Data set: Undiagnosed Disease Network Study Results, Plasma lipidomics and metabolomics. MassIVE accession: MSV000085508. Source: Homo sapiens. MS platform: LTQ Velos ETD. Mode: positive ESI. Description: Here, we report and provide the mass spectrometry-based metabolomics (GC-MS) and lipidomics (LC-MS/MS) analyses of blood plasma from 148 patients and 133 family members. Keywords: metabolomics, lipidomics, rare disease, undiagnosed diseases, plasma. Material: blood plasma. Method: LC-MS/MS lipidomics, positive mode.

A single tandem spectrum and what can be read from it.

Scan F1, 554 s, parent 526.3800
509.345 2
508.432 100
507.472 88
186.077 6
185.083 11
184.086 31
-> Tentative composition C26H55NO7P+. What was isolated is the M+2 isotope of that ion.
